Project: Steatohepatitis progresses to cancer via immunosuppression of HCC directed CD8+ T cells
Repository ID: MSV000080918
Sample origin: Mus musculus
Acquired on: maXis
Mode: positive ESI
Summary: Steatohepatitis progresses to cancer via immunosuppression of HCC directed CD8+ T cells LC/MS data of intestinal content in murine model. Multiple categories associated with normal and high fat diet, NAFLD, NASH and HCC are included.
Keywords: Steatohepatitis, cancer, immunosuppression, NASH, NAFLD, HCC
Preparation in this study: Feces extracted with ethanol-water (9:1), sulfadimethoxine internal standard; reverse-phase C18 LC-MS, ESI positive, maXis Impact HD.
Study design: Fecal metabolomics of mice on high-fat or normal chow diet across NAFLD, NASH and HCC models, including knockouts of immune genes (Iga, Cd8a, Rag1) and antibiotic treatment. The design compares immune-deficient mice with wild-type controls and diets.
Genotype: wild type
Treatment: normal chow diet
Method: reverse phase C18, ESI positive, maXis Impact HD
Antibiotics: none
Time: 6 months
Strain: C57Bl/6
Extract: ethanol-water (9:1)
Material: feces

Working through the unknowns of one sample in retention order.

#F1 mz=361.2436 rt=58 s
# ++++, >60%
359.2394; 361.2433 [precursor]
# +++, 25-60%
84.0812 [C5H10N+]; 129.1019 [C6H13N2O+]
# ++, 5-25%
86.0961 [C5H12N+]; 147.1118 [C6H15N2O2+]; 187.1059; 230.1521; 233.1469; 359.1599
Annotation: Ion formula probably C16H33N4O5+.
Candidates for C16H32N4O5 [M+H]+, with the chance of each: Lys-Thr-Leu, CC(C)CC(NC(=O)C(NC(=O)C(N)CCCCN)C(C)O)C(=O)O: 0.14 | Lys-Thr-Ile, CCC(C)C(NC(=O)C(NC(=O)C(N)CCCCN)C(C)O)C(=O)O: 0.11 | Lys-Ile-Thr, CCC(C)C(NC(=O)C(N)CCCCN)C(=O)NC(C(=O)O)C(C)O: 0.04 | threonylisoleucyllysine, CCC(C)C(NC(=O)C(N)C(C)O)C(=O)NC(CCCCN)C(=O)O: 0.04 | not listed: 0.67

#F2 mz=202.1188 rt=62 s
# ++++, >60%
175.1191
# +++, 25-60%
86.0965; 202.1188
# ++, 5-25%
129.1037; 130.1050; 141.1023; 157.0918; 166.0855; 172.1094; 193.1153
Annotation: Mass differences fit CH2O to 172.1094. Fragments with one fitting formula: 141.1023 C7H13N2O+, 86.0965 C5H12N+. Commonly read as 86.0965 (leucine or isoleucine immonium), though other structures fit.

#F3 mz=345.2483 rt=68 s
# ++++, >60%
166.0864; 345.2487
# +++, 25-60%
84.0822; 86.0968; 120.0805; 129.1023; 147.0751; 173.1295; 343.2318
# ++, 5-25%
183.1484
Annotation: Possibly a dimer of the ion at 173.1295. Fragments with one fitting formula: 129.1023 C6H13N2O+, 120.0805 C8H10N+, 86.0968 C5H12N+. Commonly read as 120.0805 (phenylalanine immonium), 86.0968 (leucine or isoleucine immonium), though other structures fit. Ranked ion formulas (unconfirmed): C16H33N4O4+ 0.16.

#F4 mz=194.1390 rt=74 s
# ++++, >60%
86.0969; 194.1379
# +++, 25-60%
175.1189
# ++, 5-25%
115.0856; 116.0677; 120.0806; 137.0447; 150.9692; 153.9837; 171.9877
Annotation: Fragments with one fitting formula: 115.0856 C5H11N2O+, 86.0969 C5H12N+. Commonly read as 86.0969 (leucine or isoleucine immonium), though other structures fit. Ranked ion formulas (unconfirmed): C8H20NO4+ 0.16.

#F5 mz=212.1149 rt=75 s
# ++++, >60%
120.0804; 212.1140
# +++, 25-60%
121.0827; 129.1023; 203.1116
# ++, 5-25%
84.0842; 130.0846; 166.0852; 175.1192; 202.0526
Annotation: Fragments with one fitting formula: 129.1023 C6H13N2O+, 120.0804 C8H10N+. Commonly read as 120.0804 (phenylalanine immonium), though other structures fit.

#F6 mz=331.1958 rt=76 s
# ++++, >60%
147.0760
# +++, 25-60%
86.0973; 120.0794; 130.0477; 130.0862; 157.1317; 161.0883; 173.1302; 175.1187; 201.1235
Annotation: Fragments with one fitting formula: 147.0760 C5H11N2O3+, 86.0973 C5H12N+. Commonly read as 86.0973 (leucine or isoleucine immonium), though other structures fit.

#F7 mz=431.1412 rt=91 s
# ++++, >60%
137.0455 [C5H5N4O+]
# ++, 5-25%
136.0621; 138.0467; 169.0975 [C8H13N2O2+]; 201.0698; 323.1574; 392.1798; 416.1774
# +, <5%
127.0859 [C6H11N2O+]; 306.1304
Annotation: C16H23N4O10+; most likely C16H22N4O10 as [M+H]+. No structure assigned. A better scan would help confirm this.

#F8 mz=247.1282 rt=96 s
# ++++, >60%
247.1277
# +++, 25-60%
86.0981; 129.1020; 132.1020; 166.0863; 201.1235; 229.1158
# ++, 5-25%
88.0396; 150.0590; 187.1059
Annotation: The ion is C10H19N2O5+. A better scan would help confirm this.

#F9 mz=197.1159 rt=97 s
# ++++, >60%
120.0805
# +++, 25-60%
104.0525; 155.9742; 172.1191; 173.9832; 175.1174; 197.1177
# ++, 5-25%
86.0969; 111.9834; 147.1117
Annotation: Fragments with one fitting formula: 120.0805 C8H10N+, 86.0969 C5H12N+. Commonly read as 120.0805 (phenylalanine immonium), 86.0969 (leucine or isoleucine immonium), though other structures fit.

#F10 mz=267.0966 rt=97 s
# ++++, >60%
120.0445 [C7H6NO+]
# ++, 5-25%
84.0818; 86.0973; 121.0476; 129.1023; 157.1339; 175.1183; 249.1206; 257.1610; 267.0958 [precursor]
Annotation: Tentatively Aminobenzoyl-glutamate, Nc1ccc(C(=O)NC(CCC(=O)O)C(=O)O)cc1 (C12H14N2O5, [M+H]+). A better scan would help confirm this.
Candidates for C12H14N2O5 [M+H]+, with the chance of each: Aminobenzoyl-glutamate, Nc1ccc(C(=O)NC(CCC(=O)O)C(=O)O)cc1: 0.53 | not listed: 0.47

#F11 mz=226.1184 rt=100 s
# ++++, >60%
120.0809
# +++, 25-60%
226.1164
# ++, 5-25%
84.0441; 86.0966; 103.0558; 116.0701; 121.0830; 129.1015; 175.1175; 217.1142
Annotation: Fragments with one fitting formula: 120.0809 C8H10N+, 116.0701 C5H10NO2+, 86.0966 C5H12N+, 84.0441 C4H6NO+. Commonly read as 120.0809 (phenylalanine immonium), though other structures fit. Ranked ion formulas (unconfirmed): C10H16N3O3+ 0.14.

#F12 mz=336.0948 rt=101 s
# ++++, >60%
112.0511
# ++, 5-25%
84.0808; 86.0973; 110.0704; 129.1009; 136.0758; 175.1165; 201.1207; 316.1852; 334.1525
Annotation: Fragments with one fitting formula: 136.0758 C8H10NO+, 110.0704 C5H8N3+, 86.0973 C5H12N+, 84.0808 C5H10N+. Commonly read as 84.0808 (lysine or pipecolate immonium), though other structures fit.

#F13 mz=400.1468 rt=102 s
# ++++, >60%
136.0620 [C5H6N5+]; 400.1451 [precursor]
# ++, 5-25%
84.0813 [C5H10N+]; 116.0712 [C5H10NO2+]; 127.0524; 129.1019 [C6H13N2O+]; 137.0639; 268.1058 [C12H16N2O5+•]; 357.2278; 398.1544
Annotation: C15H22N5O8+; most likely C15H21N5O8 as [M+H]+. No structure assigned. A better scan would help confirm this.
Candidates for C15H21N5O8 [M+H]+, with the chance of each: Nc1ncnc2c1ncn2C1OC(COC2OC(CO)C(O)C2O)C(O)C1O: 0.12 | Nc1ncnc2c1ncn2C1OC(CO)C(O)C1OC1OC(CO)C(O)C1O: 0.09 | OCC1OC(Nc2ncnc3c2ncn3C2OC(CO)C(O)C2O)C(O)C1O: 0.09 | Nc1ncnc2c1ncn2C1OC(CO)C(OC2OC(CO)C(O)C2O)C1O: 0.03 | not listed: 0.67

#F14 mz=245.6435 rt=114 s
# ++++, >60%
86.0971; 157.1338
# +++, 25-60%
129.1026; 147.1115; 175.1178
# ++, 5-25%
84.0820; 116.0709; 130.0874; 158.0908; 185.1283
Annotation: No annotation.

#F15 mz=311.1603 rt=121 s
# ++++, >60%
311.1607 [precursor]
# ++, 5-25%
86.0975; 116.0703 [C5H10NO2+]; 120.0811 [C8H10N+]; 129.1019 [C6H13N2O+]; 130.0853 [C6H12NO2+]; 136.0748 [C8H10NO+]; 140.0712 [C7H10NO2+]; 143.1170 [C7H15N2O+]; 147.1124 [C6H15N2O2+]
Annotation: Ion formula probably C15H23N2O5+. A better scan would help confirm this.

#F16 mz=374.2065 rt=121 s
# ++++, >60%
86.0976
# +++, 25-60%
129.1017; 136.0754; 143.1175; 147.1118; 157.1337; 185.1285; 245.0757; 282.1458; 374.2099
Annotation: Fragments with one fitting formula: 157.1337 C8H17N2O+, 147.1118 C6H15N2O2+.

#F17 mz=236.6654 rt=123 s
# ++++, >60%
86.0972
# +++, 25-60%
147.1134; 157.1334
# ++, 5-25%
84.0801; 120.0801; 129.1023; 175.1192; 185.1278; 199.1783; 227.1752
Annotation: No annotation.

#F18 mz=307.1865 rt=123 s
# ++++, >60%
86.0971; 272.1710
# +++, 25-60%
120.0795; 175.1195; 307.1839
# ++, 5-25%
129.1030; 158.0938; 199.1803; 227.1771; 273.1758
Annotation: Fragments with one fitting formula: 129.1030 C6H13N2O+, 86.0971 C5H12N+. Commonly read as 86.0971 (leucine or isoleucine immonium), though other structures fit. Ranked ion formulas (unconfirmed): C13H27N2O6+ 0.21.

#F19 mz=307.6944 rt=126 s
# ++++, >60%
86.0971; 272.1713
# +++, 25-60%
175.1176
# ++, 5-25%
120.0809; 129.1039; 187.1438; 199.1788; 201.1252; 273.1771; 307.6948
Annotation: Fragments with one fitting formula: 86.0971 C5H12N+. Commonly read as 86.0971 (leucine or isoleucine immonium), though other structures fit.

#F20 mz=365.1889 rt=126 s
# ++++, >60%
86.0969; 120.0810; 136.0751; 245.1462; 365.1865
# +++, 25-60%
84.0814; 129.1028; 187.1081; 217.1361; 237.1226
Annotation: Fragments with one fitting formula: 129.1028 C6H13N2O+, 120.0810 C8H10N+, 86.0969 C5H12N+, 84.0814 C5H10N+. Commonly read as 120.0810 (phenylalanine immonium), 86.0969 (leucine or isoleucine immonium), 84.0814 (lysine or pipecolate immonium), though other structures fit.

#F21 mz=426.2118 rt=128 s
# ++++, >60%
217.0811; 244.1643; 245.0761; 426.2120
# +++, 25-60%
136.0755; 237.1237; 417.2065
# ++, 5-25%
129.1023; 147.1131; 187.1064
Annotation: Fragments with one fitting formula: 129.1023 C6H13N2O+.

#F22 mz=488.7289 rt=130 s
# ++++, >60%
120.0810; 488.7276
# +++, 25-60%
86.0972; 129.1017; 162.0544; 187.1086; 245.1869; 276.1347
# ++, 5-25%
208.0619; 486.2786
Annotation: Fragments with one fitting formula: 120.0810 C8H10N+, 86.0972 C5H12N+. Commonly read as 120.0810 (phenylalanine immonium), 86.0972 (leucine or isoleucine immonium), though other structures fit.

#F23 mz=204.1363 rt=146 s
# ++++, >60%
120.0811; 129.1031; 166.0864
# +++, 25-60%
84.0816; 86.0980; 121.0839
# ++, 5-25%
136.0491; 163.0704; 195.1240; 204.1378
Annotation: Fragments with one fitting formula: 129.1031 C6H13N2O+, 84.0816 C5H10N+. Commonly read as 84.0816 (lysine or pipecolate immonium), though other structures fit.

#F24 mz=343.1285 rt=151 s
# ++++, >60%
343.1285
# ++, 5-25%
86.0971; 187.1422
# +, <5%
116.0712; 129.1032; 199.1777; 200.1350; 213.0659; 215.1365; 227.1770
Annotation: Fragments with one fitting formula: 116.0712 C5H10NO2+, 86.0971 C5H12N+. Commonly read as 86.0971 (leucine or isoleucine immonium), though other structures fit.

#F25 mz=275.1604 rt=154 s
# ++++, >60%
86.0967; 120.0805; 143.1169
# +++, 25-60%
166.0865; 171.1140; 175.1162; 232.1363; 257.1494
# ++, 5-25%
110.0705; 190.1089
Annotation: Mass differences fit H2O to 257.1494. Ranked ion formulas (unconfirmed): C12H23N2O5+ 0.80. The first would be C12H22N2O5 as [M+H]+. Assuming C12H23N2O5+: fragment formulas: 257.1494 C12H21N2O4+, 166.0865 C9H12NO2+, 143.1169 C7H15N2O+, 120.0805 C8H10N+, 86.0967 C5H12N+.

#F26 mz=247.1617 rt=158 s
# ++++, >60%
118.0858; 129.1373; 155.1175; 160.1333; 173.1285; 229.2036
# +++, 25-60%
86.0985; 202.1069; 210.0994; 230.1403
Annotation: No annotation.

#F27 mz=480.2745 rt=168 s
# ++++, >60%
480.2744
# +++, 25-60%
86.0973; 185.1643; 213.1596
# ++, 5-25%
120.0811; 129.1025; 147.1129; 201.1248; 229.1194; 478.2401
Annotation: Fragments with one fitting formula: 129.1025 C6H13N2O+, 120.0811 C8H10N+, 86.0973 C5H12N+. Commonly read as 120.0811 (phenylalanine immonium), 86.0973 (leucine or isoleucine immonium), though other structures fit.

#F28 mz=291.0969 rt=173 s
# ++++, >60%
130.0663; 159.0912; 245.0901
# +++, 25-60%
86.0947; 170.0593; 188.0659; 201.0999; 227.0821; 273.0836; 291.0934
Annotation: Ion formula probably C14H15N2O5+. A better scan would help confirm this.

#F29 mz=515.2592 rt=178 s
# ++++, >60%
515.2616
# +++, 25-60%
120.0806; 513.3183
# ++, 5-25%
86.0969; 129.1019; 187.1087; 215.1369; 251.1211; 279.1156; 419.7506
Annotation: Fragments with one fitting formula: 120.0806 C8H10N+, 86.0969 C5H12N+. Commonly read as 120.0806 (phenylalanine immonium), 86.0969 (leucine or isoleucine immonium), though other structures fit.

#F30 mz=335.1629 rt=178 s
# ++++, >60%
120.0803 [C8H10N+]; 205.0987
# +++, 25-60%
128.0707 [C6H10NO2+]; 177.1019 [C10H13N2O+]; 317.1508 [C14H25N2O4S+]
# ++, 5-25%
86.0973 [C5H12N+]; 114.0379 [C5H8NS+]; 132.1019 [C6H14NO2+]; 206.1028; 207.1044
Annotation: Ion formula probably C14H27N2O5S+.
